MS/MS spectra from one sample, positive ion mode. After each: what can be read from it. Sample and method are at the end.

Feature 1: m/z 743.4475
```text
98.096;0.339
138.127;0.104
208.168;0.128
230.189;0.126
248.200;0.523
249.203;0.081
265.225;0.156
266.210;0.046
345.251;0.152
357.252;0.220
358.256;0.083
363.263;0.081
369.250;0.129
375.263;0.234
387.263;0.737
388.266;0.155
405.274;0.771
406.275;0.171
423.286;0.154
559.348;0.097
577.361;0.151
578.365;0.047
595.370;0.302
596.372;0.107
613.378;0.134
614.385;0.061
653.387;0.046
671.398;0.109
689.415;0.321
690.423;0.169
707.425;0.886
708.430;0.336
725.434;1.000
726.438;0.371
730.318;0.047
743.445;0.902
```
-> Neutral losses: 2 H2O to 707.425, 3 H2O to 689.415. Fragments with one fitting formula: 138.127 C9H16N+, 98.096 C6H12N+. No formula scored well. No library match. RT 11.8 min.

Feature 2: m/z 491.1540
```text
129.052;0.028
133.028;0.023
149.023;0.926 C8H5O3+
175.038;0.043 C10H7O3+
193.049;1.000 C10H9O4+
227.052;0.201
255.086;0.052 C12H15O6+
281.102;0.717 C14H17O6+
325.125;0.049
341.065;0.364 C18H13O7+
359.076;0.173 C18H15O8+
385.091;0.394 C20H17O8+
429.117;0.295 C22H21O9+
473.143;0.093 C24H25O10+
491.150;0.052 precursor
```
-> [M+H]+ of C24H26O11; a weak lead is O=C(OCCO)c1ccc(C(=O)OCCOC(=O)c2ccc(C(=O)OCCOCCO)cc2)cc1 or something close to it. Class: Carboxylic acids and derivatives. RT 11.9 min.
Possible structures for C24H26O11 [M+H]+ (probability): 24% O=C(OCCO)c1ccc(C(=O)OCCOC(=O)c2ccc(C(=O)OCCOCCO)cc2)cc1; 76% something else

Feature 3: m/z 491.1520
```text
59.916;0.054
72.027;0.055
98.991;0.062
119.084;0.056 C9H11+
148.055;0.050
149.024;0.062
178.059;0.052
180.109;0.057
227.032;0.062
231.073;0.056
277.068;0.733 C12H14NaO6+
280.732;0.061
302.224;0.057
375.141;0.995 C18H24NaO7+
393.150;0.113 C18H26NaO8+
467.343;0.059
491.151;1.000 precursor
```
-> Likely formula C22H28O11 ([M+Na]+, ion C22H28NaO11+). RT 12.4 min.

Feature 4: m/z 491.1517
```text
60.020;0.034
142.121;0.084
142.920;0.035
152.103;0.039
178.179;0.040
193.048;0.080 C8H10NaO4+
208.167;0.039
277.068;0.542 C12H14NaO6+
295.114;0.075 C13H20NaO6+
375.141;1.000 C18H24NaO7+
393.148;0.138
491.152;0.906 precursor
```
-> Likely formula C22H28O11 ([M+Na]+, ion C22H28NaO11+). RT 12.4 min.

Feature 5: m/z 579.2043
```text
51.058;0.026
56.966;0.028
61.045;0.027
73.891;0.027
74.101;0.024
122.028;0.028
126.062;0.027
237.224;0.029
255.083;0.062 C10H16NaO6+
266.857;0.031
273.122;0.027
277.066;0.032
365.120;1.000 C16H22NaO8+
382.431;0.027
389.242;0.032
394.393;0.033
455.879;0.043
463.120;0.729 C20H24NaO11+
511.147;0.029
579.203;0.278 precursor
```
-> Likely formula C26H36O13 ([M+Na]+, ion C26H36NaO13+). This scan alone may not settle the call. RT 11.9 min.

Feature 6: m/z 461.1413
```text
56.055;0.019
63.012;0.018
76.062;0.021
86.865;0.020
107.048;0.021
149.023;0.024 C8H5O3+
225.073;0.025 C9H14NaO5+
266.750;0.024
271.150;0.050
272.211;0.022
277.068;0.176 C12H14NaO6+
323.146;0.060
345.131;0.036
363.069;0.051 C17H15O9+
363.140;0.266 C17H24NaO7+
375.068;0.548 C16H16NaO9+
389.250;0.281
394.893;0.022
427.027;0.023
445.790;0.023
461.138;1.000 precursor
```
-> Likely formula C21H26O10 ([M+Na]+, ion C21H26NaO10+). This scan alone may not settle the call. RT 12.1 min.

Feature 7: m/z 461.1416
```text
69.070;0.033 C5H9+
129.052;0.027 C4H10NaO3+
149.023;0.197 C8H5O3+
167.034;0.022
171.005;0.105
227.052;0.166 C8H12NaO6+
235.096;0.241 C13H15O4+
257.078;0.545 C13H14NaO4+
295.115;0.020
373.088;0.034 C17H18NaO8+
389.249;0.019
461.141;1.000 precursor
```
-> Likely formula C21H26O10 ([M+Na]+, ion C21H26NaO10+). RT 12.3 min.

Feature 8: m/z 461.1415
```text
55.056;0.017
110.942;0.017
118.921;0.016
119.021;0.020
136.139;0.016
137.088;0.017
197.835;0.020
199.875;0.018
212.236;0.018
219.846;0.020
254.129;0.017
271.150;0.058
277.068;0.177 C12H14NaO6+
303.711;0.017
304.377;0.017
329.192;0.030
347.109;0.020
363.139;0.043
375.022;0.016
375.067;0.667 C16H16NaO9+
388.236;0.048
389.249;0.201
461.140;1.000 precursor
```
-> Likely formula C21H26O10 ([M+Na]+, ion C21H26NaO10+). This scan alone may not settle the call. RT 12.1 min.

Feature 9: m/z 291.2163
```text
57.033;1.000 C3H5O+
59.049;0.353 C3H7O+
63.991;0.055
71.053;0.069
74.026;0.056
75.044;0.109 C3H7O2+
77.995;0.052
81.069;0.180 C6H9+
97.064;0.170 C6H9O+
99.080;0.229 C6H11O+
105.947;0.061
108.147;0.064
115.075;0.353 C6H11O2+
157.121;0.154 C9H17O2+
158.928;0.090
202.987;0.069
245.152;0.062
```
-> [M+H]+ of C15H30O5; a weak lead is C=CCOCC(C)OCC(C)OCC(C)OCC(C)O or something close to it. RT 11.8 min.
Possible structures for C15H30O5 [M+H]+ (probability): 40% C=CCOCC(C)OCC(C)OCC(C)OCC(C)O; 18% 2-[2-[2-(2-prop-2-enoxypropoxy)propoxy]propoxy]propan-1-ol, C=CCOC(C)COC(C)COC(C)COC(C)CO; 42% something else

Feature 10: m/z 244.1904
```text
50.987;0.086
54.063;0.084
57.947;0.086
81.880;0.090
82.087;0.115
86.091;0.087
121.101;0.138 C9H13+
135.013;0.097
135.877;0.096
142.005;0.141
148.975;0.092
149.973;0.104
151.853;0.103
163.148;0.536 C12H19+
174.925;0.108
179.807;0.113
180.174;0.627 C12H22N+
198.184;0.186 C12H24NO+
208.083;0.105
226.180;1.000 C13H24NO2+
229.099;0.243
232.232;0.113
```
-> Likely N-Undecanoylglycine, CCCCCCCCCCC(=O)NCC(=O)O or a close isomer (C13H25NO3, [M+H]+). RT 11.8 min.
Possible structures for C13H25NO3 [M+H]+ (probability): 77% N-Undecanoylglycine, CCCCCCCCCCC(=O)NCC(=O)O; 23% something else

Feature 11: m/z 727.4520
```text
87.044;0.022
112.112;0.021
128.107;0.018
194.154;0.046 C12H20NO+
212.164;0.123 C12H22NO2+
213.168;0.024
246.239;0.012
248.203;0.016
313.143;0.012
362.269;0.026 C22H36NO3+
387.264;0.016
451.169;0.012
501.331;0.044 C29H45N2O5+
519.342;0.026 C29H47N2O6+
673.421;0.062 C41H57N2O6+
674.427;0.027
691.430;0.222 C41H59N2O7+
692.435;0.108
709.441;0.573 C41H61N2O8+
710.446;0.281
711.452;0.018
727.452;1.000 precursor
```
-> Likely formula C41H62N2O9 ([M+H]+, ion C41H63N2O9+). RT 12.2 min.

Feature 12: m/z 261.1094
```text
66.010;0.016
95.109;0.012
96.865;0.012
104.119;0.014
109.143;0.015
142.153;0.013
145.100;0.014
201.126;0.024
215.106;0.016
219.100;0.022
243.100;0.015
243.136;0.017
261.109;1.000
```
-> Tentative composition C13H18NaO4+. This scan alone may not settle the call. RT 11.7 min.

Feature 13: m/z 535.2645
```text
57.034;0.058 C3H5O+
59.049;0.050 C3H7O+
69.069;0.195 C5H9+
71.085;0.027
75.044;0.120 C3H7O2+
79.054;0.046 C6H7+
81.070;0.466 C6H9+
83.086;0.046 C6H11+
84.930;0.025
85.065;0.097 C5H9O+
87.080;0.054 C5H11O+
93.054;0.156 C3H9O3+
99.080;1.000 C6H11O+
103.066;0.028
106.065;0.081 C7H8N+
115.075;0.050 C6H11O2+
117.091;0.370 C6H13O2+
132.044;0.895 C8H6NO+
132.955;0.023
141.917;0.024
143.092;0.025
145.122;0.050 C8H17O2+
150.055;0.379 C8H8NO2+
157.122;0.110 C9H17O2+
175.133;0.121 C9H19O3+
193.143;0.248 C9H21O4+
225.102;0.104 C14H13N2O+
228.949;0.025
269.092;0.113 C15H13N2O3+
285.182;0.025
322.225;0.025
325.119;0.039
343.128;0.051 C18H19N2O5+
401.170;0.183 C21H25N2O6+
438.901;0.034
459.214;0.063
```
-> Likely formula C27H38N2O9 ([M+H]+, ion C27H39N2O9+). RT 12.1 min.

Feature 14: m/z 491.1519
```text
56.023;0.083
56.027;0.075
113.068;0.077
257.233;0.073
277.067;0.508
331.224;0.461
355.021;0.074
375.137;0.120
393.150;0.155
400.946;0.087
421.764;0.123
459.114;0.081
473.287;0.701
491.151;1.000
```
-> Tentative composition C22H28NaO11+. This scan alone may not settle the call. RT 12.2 min.

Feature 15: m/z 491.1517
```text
74.070;0.043
88.894;0.045
101.058;0.043
136.949;0.053
146.859;0.048
176.194;0.045
180.098;0.045
193.050;0.084 C10H9O4+
277.069;0.137 C12H14NaO6+
295.115;0.074 C13H20NaO6+
297.093;0.046 C12H18NaO7+
302.819;0.048
331.224;0.084
375.073;0.212
375.140;0.731 C18H24NaO7+
393.153;0.182 C20H25O8+
409.401;0.042
417.841;0.049
473.288;0.115
491.152;1.000 precursor
```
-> Tentative composition C22H28NaO11+. RT 12.2 min.

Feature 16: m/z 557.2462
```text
55.086;0.018
59.049;0.035 C3H7O+
75.043;0.032 C3H7O2+
113.007;0.019 CH5O6+
149.022;0.036 C8H5O3+
161.021;0.025 C7H6NaO3+
189.054;0.033 C11H9O3+
193.049;0.167 C10H9O4+
197.113;0.036
215.124;0.097 C9H20NaO4+
233.080;0.032 C13H13O4+
286.828;0.017
295.115;0.044 C13H20NaO6+
309.131;0.021 C14H22NaO6+
339.129;0.034 C14H22NNaO7+•
365.108;0.044
383.119;0.136
395.746;0.018
397.815;0.018
423.133;0.017
448.307;0.017
465.197;0.045 C24H30N2NaO6+
486.185;0.017
557.245;1.000 precursor
```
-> Likely formula C27H38N2O9 ([M+Na]+, ion C27H38N2NaO9+). This ion alone may not settle the call. RT 12.1 min.

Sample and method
Source given for the study: environmental samples
Instrument: Q Exactive
Preparation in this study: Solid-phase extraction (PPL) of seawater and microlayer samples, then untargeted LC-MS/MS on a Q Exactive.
This injection: material: sea surface microlayer; setting: seaspray mesocosm; extract: solid-phase extraction (PPL)
Title: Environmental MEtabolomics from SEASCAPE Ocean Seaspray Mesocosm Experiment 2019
